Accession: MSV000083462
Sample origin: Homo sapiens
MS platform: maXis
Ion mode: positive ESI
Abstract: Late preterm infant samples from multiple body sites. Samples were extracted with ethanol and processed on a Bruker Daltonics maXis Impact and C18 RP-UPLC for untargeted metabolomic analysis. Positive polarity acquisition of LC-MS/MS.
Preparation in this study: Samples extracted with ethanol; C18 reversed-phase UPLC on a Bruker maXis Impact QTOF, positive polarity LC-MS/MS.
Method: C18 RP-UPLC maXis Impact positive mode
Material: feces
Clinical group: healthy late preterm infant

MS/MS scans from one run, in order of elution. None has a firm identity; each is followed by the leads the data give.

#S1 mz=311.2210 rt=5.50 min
91.054:15[C7H7+] 95.086:14[C7H11+] 105.034:46[C7H5O+] 107.085:19[C8H11+] 119.050:25[C8H7O+ loss of C10H24O3] 131.083:14 133.100:14 135.118:20[C10H15+ loss of C8H16O4] 149.058:100 169.064:26
Interpretation: C18H31O4+; most likely C18H30O4 as [M+H]+. No structure assigned. A better scan would help confirm this. Confidence 0.71.
Chance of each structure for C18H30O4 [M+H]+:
  Sterebin A, CC(=O)C=CC1C(C)(O)C(O)C(O)C2C(C)(C)CCCC21C 0.24
  other 0.76

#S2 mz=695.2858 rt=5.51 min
253.158:21 351.214:14 381.187:8 515.226:7[C26H36NaO9+ loss of C6H12O6] 575.244:14 599.475:11 635.265:42[C30H44NaO13+ loss of C2H4O2] 636.265:14 693.400:60 695.286:100[C32H48NaO15+ precursor]
Interpretation: Best ion formula, uncertain: C32H48NaO15+. Confidence 0.58.

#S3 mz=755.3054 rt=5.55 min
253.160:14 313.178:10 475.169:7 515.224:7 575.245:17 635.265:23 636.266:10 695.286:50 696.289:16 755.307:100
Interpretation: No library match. No confident formula. Precursor loses C2H4O2 to 695.286, C6H12O6 to 575.245.

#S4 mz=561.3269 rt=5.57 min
107.086:13[C8H11+] 125.095:24[C8H13O+] 189.111:28[C9H17O4+] 213.112:18[C11H17O4+] 227.128:29[C12H19O4+] 335.212:11[C16H31O7+] 355.210:15[C19H31O6+] 543.318:13[C28H47O10+ loss of H2O] 559.320:46 561.333:100[C28H49O11+ precursor]
Interpretation: The ion is C28H49O11+. A better scan would help confirm this. Confidence 0.90.

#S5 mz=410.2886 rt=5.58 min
85.029:10[C4H5O2+] 91.054:10[C7H7+] 109.101:29[C8H13+] 119.085:13[C9H11+] 133.101:25[C10H13+] 144.101:13[C7H14NO2+] 147.117:11[C11H15+] 163.148:9[C12H19+] 189.163:29[C14H21+] 410.288:100[C23H40NO5+ precursor]
Interpretation: C23H40NO5+; most likely C23H39NO5 as [M+H]+. No structure assigned. Confidence 0.82.

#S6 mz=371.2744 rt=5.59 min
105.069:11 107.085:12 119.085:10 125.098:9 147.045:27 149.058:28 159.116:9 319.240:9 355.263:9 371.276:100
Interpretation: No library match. No confident formula. Small ions: 125.098 C8H13O+.

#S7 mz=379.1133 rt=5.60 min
105.034:11[C7H5O+] 127.112:5[C8H15O+] 137.094:6 149.059:24 150.067:5 176.023:7 215.129:10 299.141:10 377.231:10 379.113:100[C20H20NaO6+ precursor]
Interpretation: Best ion formula, uncertain: C20H20NaO6+. A better scan would help confirm this. Confidence 0.70.

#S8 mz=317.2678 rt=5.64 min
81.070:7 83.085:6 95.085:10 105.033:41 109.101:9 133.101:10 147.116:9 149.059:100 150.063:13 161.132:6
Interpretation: C18H37O4+; most likely C18H36O4 as [M+H]+. No structure assigned.

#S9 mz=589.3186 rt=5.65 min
125.096:25[C8H13O+] 157.086:20[C8H13O3+] 171.101:28[C9H15O3+] 189.111:38[C9H17O4+] 213.112:37[C11H17O4+] 227.127:100[C12H19O4+] 383.206:38[C20H31O7+] 397.220:21[C21H33O7+ loss of C8H16O5] 401.215:45[C20H33O8+ loss of C9H16O4] 415.230:20[C21H35O8+ loss of C8H14O4]
Interpretation: Best ion formula, uncertain: C29H49O12+.

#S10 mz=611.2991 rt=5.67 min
89.061:5[C4H9O2+] 133.085:12[C6H13O3+] 211.094:8[C9H16NaO4+] 295.228:5 337.099:10 365.135:6 423.197:15[C20H32NaO8+ loss of C9H16O4] 437.217:8 609.305:7 611.301:100[C29H48NaO12+ precursor]
Interpretation: Best ion formula, uncertain: C29H48NaO12+.

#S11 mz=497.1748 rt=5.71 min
129.052:7[C4H10NaO3+] 133.085:2[C6H13O3+] 233.078:24[C11H14NaO4+] 234.081:2 277.068:19[C12H14NaO6+] 278.073:2 375.135:2 381.091:21[C19H18NaO7+ loss of C6H12O2] 382.096:4 497.176:100[C25H30NaO9+ precursor]
Interpretation: C25H30NaO9+; most likely C25H30O9 as [M+Na]+. No structure assigned. Likely class: Benzene and substituted derivatives. A better scan would help confirm this. Confidence 0.85.

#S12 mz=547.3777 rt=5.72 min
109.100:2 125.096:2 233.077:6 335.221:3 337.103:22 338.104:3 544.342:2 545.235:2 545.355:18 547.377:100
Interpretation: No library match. No confident formula.

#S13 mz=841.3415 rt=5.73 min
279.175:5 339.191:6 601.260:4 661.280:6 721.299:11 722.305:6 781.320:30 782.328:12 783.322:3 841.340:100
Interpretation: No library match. No confident formula. Precursor loses C2H4O2 to 781.320, C6H12O6 to 661.280.

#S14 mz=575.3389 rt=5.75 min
97.100:19[C7H13+] 125.095:42[C8H13O+] 171.101:37[C9H15O3+] 189.112:64[C9H17O4+] 227.126:100[C12H19O4+] 245.138:33[C12H21O5+] 337.102:38 369.225:42[C20H33O6+] 387.237:50[C20H35O7+ loss of C9H16O4] 415.229:25[C21H35O8+ loss of C8H16O3]
Interpretation: Best ion formula, uncertain: C29H51O11+.

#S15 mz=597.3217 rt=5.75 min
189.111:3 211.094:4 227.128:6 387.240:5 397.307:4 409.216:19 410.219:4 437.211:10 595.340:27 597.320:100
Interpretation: The ion is C29H50NaO11+. A better scan would help confirm this.
